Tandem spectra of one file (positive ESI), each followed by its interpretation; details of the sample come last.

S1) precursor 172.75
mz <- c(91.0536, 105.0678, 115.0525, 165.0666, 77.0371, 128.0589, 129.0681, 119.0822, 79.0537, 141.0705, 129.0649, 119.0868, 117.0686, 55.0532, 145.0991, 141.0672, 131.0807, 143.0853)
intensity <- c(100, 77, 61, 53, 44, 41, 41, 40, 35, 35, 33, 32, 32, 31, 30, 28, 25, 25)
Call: No confident formula. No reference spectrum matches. It comes off at 20.1 min.

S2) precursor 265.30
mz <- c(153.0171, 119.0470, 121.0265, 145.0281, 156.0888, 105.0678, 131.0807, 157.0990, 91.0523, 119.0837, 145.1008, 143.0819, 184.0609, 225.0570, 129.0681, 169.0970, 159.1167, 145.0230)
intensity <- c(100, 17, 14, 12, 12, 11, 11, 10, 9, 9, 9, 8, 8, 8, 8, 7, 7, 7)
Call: No confident formula. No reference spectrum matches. It comes off at 20.1 min.

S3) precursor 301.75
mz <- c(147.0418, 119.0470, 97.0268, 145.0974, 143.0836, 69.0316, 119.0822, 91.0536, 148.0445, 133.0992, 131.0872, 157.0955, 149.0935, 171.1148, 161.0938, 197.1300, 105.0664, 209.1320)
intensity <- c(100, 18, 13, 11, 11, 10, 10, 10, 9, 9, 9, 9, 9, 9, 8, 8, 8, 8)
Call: No confident formula. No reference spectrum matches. It comes off at 20.1 min.

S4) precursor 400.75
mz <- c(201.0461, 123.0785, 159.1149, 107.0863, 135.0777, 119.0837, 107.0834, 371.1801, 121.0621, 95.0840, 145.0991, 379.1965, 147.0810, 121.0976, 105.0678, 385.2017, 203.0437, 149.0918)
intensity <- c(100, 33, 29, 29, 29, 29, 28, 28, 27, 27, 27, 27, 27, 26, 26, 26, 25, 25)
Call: Small ions: 149.0918 C5H13N2O3+, 121.0976 C4H13N2O2+. No confident formula. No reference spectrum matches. It comes off at 20.1 min.

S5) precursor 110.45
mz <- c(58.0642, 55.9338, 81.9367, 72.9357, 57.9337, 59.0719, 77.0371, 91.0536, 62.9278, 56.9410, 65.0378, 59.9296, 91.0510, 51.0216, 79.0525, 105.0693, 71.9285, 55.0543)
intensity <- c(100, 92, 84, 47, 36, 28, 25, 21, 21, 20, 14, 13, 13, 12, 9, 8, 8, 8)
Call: No confident formula. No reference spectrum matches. It comes off at 20.1 min.

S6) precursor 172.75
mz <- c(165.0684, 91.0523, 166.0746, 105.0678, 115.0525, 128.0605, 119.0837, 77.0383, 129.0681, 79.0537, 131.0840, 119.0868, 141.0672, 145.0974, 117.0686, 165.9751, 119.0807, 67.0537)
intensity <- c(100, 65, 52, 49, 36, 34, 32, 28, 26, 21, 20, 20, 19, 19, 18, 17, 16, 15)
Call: No confident formula. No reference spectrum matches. It comes off at 20.1 min.

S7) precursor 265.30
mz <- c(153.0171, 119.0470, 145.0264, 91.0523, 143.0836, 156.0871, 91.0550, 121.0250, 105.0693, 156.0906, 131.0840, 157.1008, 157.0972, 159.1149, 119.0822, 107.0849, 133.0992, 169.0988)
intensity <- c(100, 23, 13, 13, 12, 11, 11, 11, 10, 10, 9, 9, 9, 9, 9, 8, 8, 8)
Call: No confident formula. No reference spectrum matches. It comes off at 20.1 min.

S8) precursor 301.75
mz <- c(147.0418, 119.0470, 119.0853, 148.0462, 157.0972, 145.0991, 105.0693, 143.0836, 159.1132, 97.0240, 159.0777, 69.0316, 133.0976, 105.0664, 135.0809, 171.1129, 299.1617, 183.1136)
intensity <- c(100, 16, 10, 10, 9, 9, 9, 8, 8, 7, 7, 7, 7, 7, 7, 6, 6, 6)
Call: No confident formula. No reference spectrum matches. It comes off at 20.1 min.

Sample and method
Organism listed for the study: Water
Preparation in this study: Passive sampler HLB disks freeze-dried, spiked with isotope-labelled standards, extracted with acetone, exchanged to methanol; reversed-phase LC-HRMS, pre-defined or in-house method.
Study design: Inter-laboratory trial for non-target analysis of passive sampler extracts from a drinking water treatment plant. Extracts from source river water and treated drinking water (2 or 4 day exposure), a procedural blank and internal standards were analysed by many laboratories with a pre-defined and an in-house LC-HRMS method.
Material: river water passive sampler extract
Method: in-house method, reversed-phase LC-HRMS
